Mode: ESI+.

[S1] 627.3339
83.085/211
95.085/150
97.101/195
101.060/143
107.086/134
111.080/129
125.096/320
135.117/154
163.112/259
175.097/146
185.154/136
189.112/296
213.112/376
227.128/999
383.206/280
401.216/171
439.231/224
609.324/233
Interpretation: Mass differences fit H2O to 609.324. Ranked ion formulas (unconfirmed): C30H52NaO12+ (score 0.65, explains 100%). Top candidate: [M+Na]+ of C30H52O12. Assuming C30H52NaO12+: fragments: 609.324 C30H50NaO11+, 401.216 C20H33O8+, 383.206 C20H31O7+, 227.128 C12H19O4+, 213.112 C11H17O4+, 189.112 C9H17O4+, 185.154 C11H21O2+, 175.097 C8H15O4+, 163.112 C11H15O+, 135.117 C10H15+, 125.096 C8H13O+, 111.080 C7H11O+, 107.086 C8H11+, 101.060 C5H9O2+, 97.101 C7H13+, 95.085 C7H11+, 83.085 C6H11+. RT = 6.0 min

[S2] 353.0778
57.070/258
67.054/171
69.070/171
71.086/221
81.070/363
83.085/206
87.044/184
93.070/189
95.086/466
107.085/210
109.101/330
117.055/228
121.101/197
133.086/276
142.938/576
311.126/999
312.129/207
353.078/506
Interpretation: C18H18KO5+; most likely C18H18O5 as [M+K]+. No structure assigned. A better scan would help confirm this. (p = 0.72). RT = 6.0 min.
Peak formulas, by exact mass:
353.078: C18H18KO5+ precursor
142.938: C2KO5+
121.101: C9H13+
117.055: C5H9O3+
109.101: C8H13+
107.085: C8H11+
95.086: C7H11+
93.070: C7H9+
87.044: C4H7O2+
83.085: C6H11+
81.070: C6H9+
71.086: C5H11+
69.070: C5H9+
67.054: C5H7+
57.070: C4H9+

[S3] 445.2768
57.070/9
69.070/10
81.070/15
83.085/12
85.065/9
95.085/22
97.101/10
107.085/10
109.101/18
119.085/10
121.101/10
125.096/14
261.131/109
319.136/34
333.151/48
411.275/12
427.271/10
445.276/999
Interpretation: Ranked ion formulas (unconfirmed): C27H41O3S+ (score 0.80, explains 92%). Assuming C27H41O3S+: fragments: 333.151 C19H25O3S+, 319.136 C18H23O3S+, 261.131 C16H21OS+, 125.096 C8H13O+, 121.101 C9H13+, 119.085 C9H11+, 109.101 C8H13+, 107.085 C8H11+, 97.101 C7H13+, 95.085 C7H11+, 85.065 C5H9O+, 83.085 C6H11+, 81.070 C6H9+, 69.070 C5H9+, 57.070 C4H9+. RT = 6.0 min

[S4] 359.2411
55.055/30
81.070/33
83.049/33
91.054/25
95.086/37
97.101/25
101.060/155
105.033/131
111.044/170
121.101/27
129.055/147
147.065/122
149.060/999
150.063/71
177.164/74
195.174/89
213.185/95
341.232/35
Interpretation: C19H35O6+; most likely C19H34O6 as [M+H]+. No structure assigned. (p = 0.82). RT = 6.0 min.
Peak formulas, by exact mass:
213.185: C13H25O2+
195.174: C13H23O+
177.164: C13H21+
149.060: C9H9O2+
147.065: C6H11O4+
129.055: C6H9O3+
111.044: C6H7O2+
105.033: C7H5O+
101.060: C5H9O2+

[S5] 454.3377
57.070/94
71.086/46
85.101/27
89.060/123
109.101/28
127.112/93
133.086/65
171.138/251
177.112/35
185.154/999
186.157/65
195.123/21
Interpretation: Low-mass fragments fit 171.138 C10H19O2+, 133.086 C6H13O3+, 127.112 C8H15O+, 89.060 C4H9O2+, 57.070 C4H9+. Ranked ion formulas (unconfirmed): C22H48NO8+ (score 0.35, explains 92%). RT = 6.0 min

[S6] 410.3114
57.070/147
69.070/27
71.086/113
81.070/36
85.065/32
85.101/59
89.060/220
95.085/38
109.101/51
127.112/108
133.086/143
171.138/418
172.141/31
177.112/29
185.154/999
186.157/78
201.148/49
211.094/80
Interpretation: Low-mass fragments fit 171.138 C10H19O2+, 133.086 C6H13O3+, 127.112 C8H15O+, 109.101 C8H13+, 89.060 C4H9O2+, 85.101 C6H13+, 71.086 C5H11+, 57.070 C4H9+. Ranked ion formulas (unconfirmed): C20H44NO7+ (score 0.37, explains 88%). RT = 6.0 min

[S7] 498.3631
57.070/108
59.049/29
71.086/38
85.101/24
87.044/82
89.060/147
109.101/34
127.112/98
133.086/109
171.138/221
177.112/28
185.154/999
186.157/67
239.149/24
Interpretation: Tentative composition C24H52NO9+. (p = 0.60). RT = 6.0 min.
Peak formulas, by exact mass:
185.154: C11H21O2+
171.138: C10H19O2+
133.086: C6H13O3+
127.112: C8H15O+
89.060: C4H9O2+
87.044: C4H7O2+
57.070: C4H9+

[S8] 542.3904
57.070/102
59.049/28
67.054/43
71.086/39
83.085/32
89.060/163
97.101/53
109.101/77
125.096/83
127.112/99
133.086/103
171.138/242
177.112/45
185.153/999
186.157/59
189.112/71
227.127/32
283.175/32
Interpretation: [M+NH4]+ of C26H52O10; best candidate, uncertain: CCCCCCCCC(=O)OCCOCCOCCOCCOCCOCCOCCOCCOC. (p = 0.68). RT = 6.0 min.
Peak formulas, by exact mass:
189.112: C9H17O4+
185.153: C11H21O2+
177.112: C8H17O4+
171.138: C10H19O2+
133.086: C6H13O3+
127.112: C8H15O+
125.096: C8H13O+
109.101: C8H13+
97.101: C7H13+
89.060: C4H9O2+
67.054: C5H7+
57.070: C4H9+
Candidates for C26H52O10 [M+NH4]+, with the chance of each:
CCCCCCCCC(=O)OCCOCCOCCOCCOCCOCCOCCOCCOC: 0.68
other: 0.32

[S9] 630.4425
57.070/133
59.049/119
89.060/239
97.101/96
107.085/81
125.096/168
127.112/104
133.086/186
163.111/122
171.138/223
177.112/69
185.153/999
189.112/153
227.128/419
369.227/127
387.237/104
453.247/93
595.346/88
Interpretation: C30H64NO12+; most likely C30H60O12 as [M+NH4]+. No structure assigned. A better scan would help confirm this. (p = 0.71). RT = 6.1 min.
Peak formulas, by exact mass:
227.128: C12H19O4+
189.112: C9H17O4+
185.153: C11H21O2+
177.112: C8H17O4+
171.138: C10H19O2+
163.111: C11H15O+
133.086: C6H13O3+
127.112: C8H15O+
125.096: C8H13O+
107.085: C8H11+
97.101: C7H13+
89.060: C4H9O2+
59.049: C3H7O+
57.070: C4H9+

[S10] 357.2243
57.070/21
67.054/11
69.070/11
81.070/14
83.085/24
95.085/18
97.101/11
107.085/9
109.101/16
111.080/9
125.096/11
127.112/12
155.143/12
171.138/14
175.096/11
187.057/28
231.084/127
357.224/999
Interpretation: Low-mass fragments fit 171.138 C10H19O2+, 155.143 C10H19O+, 127.112 C8H15O+, 125.096 C8H13O+, 111.080 C7H11O+, 109.101 C8H13+, 107.085 C8H11+, 97.101 C7H13+, 95.085 C7H11+, 83.085 C6H11+, 81.070 C6H9+, 69.070 C5H9+, 67.054 C5H7+, 57.070 C4H9+. RT = 6.1 min

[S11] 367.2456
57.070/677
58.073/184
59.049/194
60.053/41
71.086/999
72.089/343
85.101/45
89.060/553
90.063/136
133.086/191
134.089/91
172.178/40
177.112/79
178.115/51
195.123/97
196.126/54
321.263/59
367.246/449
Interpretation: Tentative composition C19H36NaO5+. Another ion of the same compound would help confirm this. (p = 0.82). RT = 6.1 min.
Peak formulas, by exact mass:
367.246: C19H36NaO5+ precursor
195.123: C8H19O5+
85.101: C6H13+
71.086: C5H11+
59.049: C3H7O+
57.070: C4H9+

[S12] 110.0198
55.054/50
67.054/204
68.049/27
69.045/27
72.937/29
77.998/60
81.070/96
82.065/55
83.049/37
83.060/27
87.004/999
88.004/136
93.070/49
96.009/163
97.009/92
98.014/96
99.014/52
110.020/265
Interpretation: No annotation. RT = 6.1 min

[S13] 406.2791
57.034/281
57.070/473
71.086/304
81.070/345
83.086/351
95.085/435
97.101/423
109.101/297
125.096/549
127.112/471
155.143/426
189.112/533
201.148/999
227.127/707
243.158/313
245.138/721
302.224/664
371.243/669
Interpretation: Tentative composition C20H40NO7+. RT = 6.1 min.
Peak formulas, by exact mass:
371.243: C20H35O6+
245.138: C12H21O5+
243.158: C13H23O4+
201.148: C11H21O3+
189.112: C9H17O4+
155.143: C10H19O+
127.112: C8H15O+
125.096: C8H13O+
109.101: C8H13+
97.101: C7H13+
95.085: C7H11+
83.086: C6H11+
81.070: C6H9+
71.086: C5H11+
57.070: C4H9+
57.034: C3H5O+

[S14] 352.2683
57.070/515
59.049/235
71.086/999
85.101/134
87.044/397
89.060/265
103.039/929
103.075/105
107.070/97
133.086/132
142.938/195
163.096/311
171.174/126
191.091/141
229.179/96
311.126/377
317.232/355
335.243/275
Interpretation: C17H38NO6+; most likely C17H34O6 as [M+NH4]+. No structure assigned. A better scan would help confirm this. (p = 0.72). RT = 6.1 min.
Peak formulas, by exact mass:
335.243: C17H35O6+
317.232: C17H33O5+
191.091: C8H15O5+
171.174: C11H23O+
163.096: C7H15O4+
133.086: C6H13O3+
107.070: C4H11O3+
103.075: C5H11O2+
103.039: C4H7O3+
89.060: C4H9O2+
87.044: C4H7O2+
85.101: C6H13+
71.086: C5H11+
59.049: C3H7O+
57.070: C4H9+
Candidates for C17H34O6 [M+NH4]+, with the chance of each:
2-[2-[2-(2-nonoxyethoxy)ethoxy]ethoxy]acetic acid, CCCCCCCCCOCCOCCOCCOCC(=O)O: 0.32
other: 0.68

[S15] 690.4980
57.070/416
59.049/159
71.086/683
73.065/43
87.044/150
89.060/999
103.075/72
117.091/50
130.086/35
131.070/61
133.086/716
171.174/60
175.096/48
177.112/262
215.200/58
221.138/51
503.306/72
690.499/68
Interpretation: [M+NH4]+ of C33H68O13; best candidate, uncertain: CCCCCCCCCOCCOCCOCCOCCOCCOCCOCCOCCOCCOCCOCCOCCO. (p = 0.53). RT = 6.1 min.
Peak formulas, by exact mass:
690.499: C33H72NO13+ precursor
503.306: C22H47O12+
221.138: C10H21O5+
215.200: C13H27O2+
177.112: C8H17O4+
175.096: C8H15O4+
171.174: C11H23O+
133.086: C6H13O3+
131.070: C6H11O3+
117.091: C6H13O2+
103.075: C5H11O2+
89.060: C4H9O2+
87.044: C4H7O2+
73.065: C4H9O+
71.086: C5H11+
59.049: C3H7O+
57.070: C4H9+
Candidates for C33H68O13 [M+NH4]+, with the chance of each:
CCCCCCCCCOCCOCCOCCOCCOCCOCCOCCOCCOCCOCCOCCOCCO: 0.53
other: 0.47

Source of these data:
Source given for the study: built environment
MS platform: Q Exactive
Setting: office building
Material: metal surface swab
Extract: 50% ethanol
Method: C18 positive ESI Q Exactive Plus
Surface location: building_door_handle
Title: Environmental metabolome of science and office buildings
